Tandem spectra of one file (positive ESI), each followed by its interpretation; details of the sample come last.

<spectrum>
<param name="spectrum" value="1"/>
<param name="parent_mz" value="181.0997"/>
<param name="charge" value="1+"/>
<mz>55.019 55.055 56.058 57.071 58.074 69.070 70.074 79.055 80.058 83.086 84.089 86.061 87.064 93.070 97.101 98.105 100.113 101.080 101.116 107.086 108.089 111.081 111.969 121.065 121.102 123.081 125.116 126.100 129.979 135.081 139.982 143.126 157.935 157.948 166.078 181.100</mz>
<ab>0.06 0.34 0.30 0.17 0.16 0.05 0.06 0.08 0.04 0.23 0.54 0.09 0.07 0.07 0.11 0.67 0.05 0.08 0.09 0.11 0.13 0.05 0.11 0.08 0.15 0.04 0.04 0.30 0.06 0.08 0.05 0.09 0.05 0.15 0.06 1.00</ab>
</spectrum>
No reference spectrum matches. Formula: undetermined. By mass alone: 111.081 C7H11O+, 107.086 C8H11+, 100.113 C6H14N+, 93.070 C7H9+, 79.055 C6H7+. It comes off at 352 s.

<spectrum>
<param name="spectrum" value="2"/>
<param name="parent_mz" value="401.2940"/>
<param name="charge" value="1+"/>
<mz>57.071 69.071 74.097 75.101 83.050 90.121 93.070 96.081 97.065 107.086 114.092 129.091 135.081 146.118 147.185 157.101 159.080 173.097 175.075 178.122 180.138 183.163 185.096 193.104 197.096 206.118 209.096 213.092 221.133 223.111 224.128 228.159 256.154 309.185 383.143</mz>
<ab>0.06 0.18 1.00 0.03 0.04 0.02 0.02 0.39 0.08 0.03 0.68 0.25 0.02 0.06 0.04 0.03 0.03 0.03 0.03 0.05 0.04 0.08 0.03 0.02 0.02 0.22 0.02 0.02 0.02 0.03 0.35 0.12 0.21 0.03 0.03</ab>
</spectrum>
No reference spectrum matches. Formula: undetermined. By mass alone: 146.118 C7H16NO2+, 129.091 C7H13O2+, 114.092 C6H12NO+, 97.065 C6H9O+, 96.081 C6H10N+, 74.097 C4H12N+, 57.071 C4H9+. It comes off at 353 s.

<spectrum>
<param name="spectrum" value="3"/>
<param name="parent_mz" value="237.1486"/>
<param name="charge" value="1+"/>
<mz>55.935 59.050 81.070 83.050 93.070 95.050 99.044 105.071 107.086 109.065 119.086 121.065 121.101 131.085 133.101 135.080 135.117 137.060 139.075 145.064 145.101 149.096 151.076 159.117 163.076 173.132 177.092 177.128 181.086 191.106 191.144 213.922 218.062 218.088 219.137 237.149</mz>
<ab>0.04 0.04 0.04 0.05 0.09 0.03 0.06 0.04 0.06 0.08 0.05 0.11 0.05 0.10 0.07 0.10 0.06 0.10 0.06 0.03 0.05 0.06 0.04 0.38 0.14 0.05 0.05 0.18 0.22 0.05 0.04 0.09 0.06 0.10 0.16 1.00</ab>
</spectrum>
Ion C14H21O3+, likely [M+H]+ of C14H20O3; structure open. It comes off at 355 s.
Peak assignments: 237.149 C14H21O3+ (precursor) | 191.144 C13H19O+ | 191.106 C12H15O2+ | 181.086 C10H13O3+ | 177.128 C12H17O+ | 177.092 C11H13O2+ | 173.132 C13H17+ | 163.076 C10H11O2+ | 159.117 C12H15+ | 151.076 C9H11O2+ | 149.096 C10H13O+ | 145.101 C11H13+ | 139.075 C8H11O2+ | 137.060 C8H9O2+ | 135.117 C10H15+ | 135.080 C9H11O+ | 133.101 C10H13+ | 131.085 C10H11+ | 121.101 C9H13+ | 121.065 C8H9O+ | 119.086 C9H11+ | 109.065 C7H9O+ | 107.086 C8H11+ | 105.071 C8H9+ | 99.044 C5H7O2+ | 95.050 C6H7O+ | 93.070 C7H9+ | 83.050 C5H7O+ | 81.070 C6H9+ | 59.050 C3H7O+

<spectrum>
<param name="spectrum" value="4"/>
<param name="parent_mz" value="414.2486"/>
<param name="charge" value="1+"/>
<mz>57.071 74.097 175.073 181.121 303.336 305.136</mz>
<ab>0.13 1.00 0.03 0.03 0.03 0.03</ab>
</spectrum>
Tentative composition C21H36NO7+. It comes off at 356 s.
Peak assignments: 74.097 C4H12N+ | 57.071 C4H9+

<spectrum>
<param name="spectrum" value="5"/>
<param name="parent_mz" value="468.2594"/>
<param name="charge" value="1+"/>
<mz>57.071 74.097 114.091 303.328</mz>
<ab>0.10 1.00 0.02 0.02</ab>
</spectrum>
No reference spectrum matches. Ranked ion formulas (unconfirmed): C24H38NO8+, score 0.43. By mass alone: 74.097 C4H12N+. It comes off at 357 s.

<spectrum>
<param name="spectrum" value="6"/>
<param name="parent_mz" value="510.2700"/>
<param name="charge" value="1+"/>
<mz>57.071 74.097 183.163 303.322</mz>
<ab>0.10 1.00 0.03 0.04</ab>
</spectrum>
Tentative composition C26H40NO9+. It comes off at 358 s.
Peak assignments: 74.097 C4H12N+ | 57.071 C4H9+

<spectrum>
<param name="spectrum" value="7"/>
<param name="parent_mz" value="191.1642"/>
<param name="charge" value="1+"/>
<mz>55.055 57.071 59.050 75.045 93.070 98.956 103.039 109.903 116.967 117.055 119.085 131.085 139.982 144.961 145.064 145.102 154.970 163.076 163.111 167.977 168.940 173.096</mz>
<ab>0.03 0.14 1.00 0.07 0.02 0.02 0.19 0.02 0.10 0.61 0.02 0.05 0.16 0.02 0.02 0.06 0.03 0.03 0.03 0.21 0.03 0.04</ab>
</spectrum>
Ion C10H23O3+, likely [M+H]+ of C10H22O3; structure open. It comes off at 358 s.

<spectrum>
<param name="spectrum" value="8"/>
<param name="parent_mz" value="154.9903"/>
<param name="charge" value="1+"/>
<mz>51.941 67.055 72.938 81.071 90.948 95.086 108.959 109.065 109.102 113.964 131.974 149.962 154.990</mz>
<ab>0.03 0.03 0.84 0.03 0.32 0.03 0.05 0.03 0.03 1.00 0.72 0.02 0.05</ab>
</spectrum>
Likely inorganic or metal-containing ion. It comes off at 360 s.

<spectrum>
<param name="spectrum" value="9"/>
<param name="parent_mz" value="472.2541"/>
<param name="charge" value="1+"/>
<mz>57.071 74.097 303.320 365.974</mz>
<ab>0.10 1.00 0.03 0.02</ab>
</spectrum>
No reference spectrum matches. Ranked ion formulas (unconfirmed): C23H38NO9+, score 0.37. By mass alone: 74.097 C4H12N+. It comes off at 361 s.

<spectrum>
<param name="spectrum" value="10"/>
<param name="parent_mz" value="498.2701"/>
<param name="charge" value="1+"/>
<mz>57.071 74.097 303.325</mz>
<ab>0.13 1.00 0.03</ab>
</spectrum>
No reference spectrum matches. Ranked ion formulas (unconfirmed): C25H40NO9+, score 0.51. By mass alone: 74.097 C4H12N+. It comes off at 363 s.

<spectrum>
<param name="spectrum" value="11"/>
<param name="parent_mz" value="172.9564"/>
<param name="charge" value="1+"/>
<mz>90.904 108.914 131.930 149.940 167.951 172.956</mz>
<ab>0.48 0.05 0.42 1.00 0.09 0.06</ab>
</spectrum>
Likely inorganic or metal-containing ion. It comes off at 364 s.

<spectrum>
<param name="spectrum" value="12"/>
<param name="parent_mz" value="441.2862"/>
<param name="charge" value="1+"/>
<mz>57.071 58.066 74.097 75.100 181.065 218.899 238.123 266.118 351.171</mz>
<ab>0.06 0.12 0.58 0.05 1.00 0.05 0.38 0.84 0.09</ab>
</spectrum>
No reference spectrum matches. Ranked ion formulas (unconfirmed): C25H37N4O3+, score 0.58. Top candidate: [M+H]+ of C25H36N4O3. Under C25H37N4O3+: main product ions: 266.118 C17H16NO2+, 238.123 C16H16NO+, 181.065 C13H9O+, 74.097 C4H12N+, 58.066 C3H8N+, 57.071 C4H9+. It comes off at 364 s.

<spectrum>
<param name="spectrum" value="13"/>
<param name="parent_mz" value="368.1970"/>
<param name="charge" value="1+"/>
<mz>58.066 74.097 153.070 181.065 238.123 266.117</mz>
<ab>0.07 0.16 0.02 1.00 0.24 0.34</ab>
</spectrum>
Tentative composition C21H26N3O3+. It comes off at 364 s.
Peak assignments: 238.123 C16H16NO+ | 181.065 C13H9O+ | 74.097 C4H12N+ | 58.066 C3H8N+

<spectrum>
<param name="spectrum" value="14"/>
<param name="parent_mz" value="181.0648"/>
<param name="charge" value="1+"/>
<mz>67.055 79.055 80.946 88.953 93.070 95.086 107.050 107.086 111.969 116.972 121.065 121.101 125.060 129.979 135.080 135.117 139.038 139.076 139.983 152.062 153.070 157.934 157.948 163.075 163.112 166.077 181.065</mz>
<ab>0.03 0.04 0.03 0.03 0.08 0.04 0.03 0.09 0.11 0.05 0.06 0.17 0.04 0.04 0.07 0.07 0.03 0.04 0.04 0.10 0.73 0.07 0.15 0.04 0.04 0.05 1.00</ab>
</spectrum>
Tentative composition C13H9O+. It comes off at 365 s.
Candidates, with the chance of each: Fluorenone, O=C1c2ccccc2-c2ccccc21 as [M+H]+ 0.10 | 4-phenylbenzoic-acid, O=C(O)c1ccc(-c2ccccc2)cc1 as [M+H-H2O]+ 0.03 | not listed 0.87
Peak assignments: 181.065 C13H9O+ (precursor) | 153.070 C12H9+ | 152.062 C12H8+•

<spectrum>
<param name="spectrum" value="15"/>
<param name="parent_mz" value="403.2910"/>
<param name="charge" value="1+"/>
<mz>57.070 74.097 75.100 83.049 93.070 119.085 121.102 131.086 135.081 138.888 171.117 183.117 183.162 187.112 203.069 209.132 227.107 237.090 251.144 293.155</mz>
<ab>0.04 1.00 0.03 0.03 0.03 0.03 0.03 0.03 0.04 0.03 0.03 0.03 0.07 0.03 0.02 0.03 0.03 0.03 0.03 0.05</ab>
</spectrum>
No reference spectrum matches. Ranked ion formulas (unconfirmed): C19H39N4O5+, score 0.08. By mass alone: 74.097 C4H12N+. It comes off at 366 s.

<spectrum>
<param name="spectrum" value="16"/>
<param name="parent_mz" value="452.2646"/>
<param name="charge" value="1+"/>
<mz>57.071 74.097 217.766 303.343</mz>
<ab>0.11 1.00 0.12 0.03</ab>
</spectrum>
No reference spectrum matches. Ranked ion formulas (unconfirmed): C24H38NO7+, score 0.35. By mass alone: 74.097 C4H12N+. It comes off at 367 s.

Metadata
Source given for the study: environmental samples
Instrument: Q Exactive
Setting: shipboard incubation experiment
Method: LC-MS/MS positive mode, Q Exactive
Material: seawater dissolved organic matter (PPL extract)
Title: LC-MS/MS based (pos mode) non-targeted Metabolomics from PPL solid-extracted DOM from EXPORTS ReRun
Tags: dom, EXPORTS, Marine Metabolomics
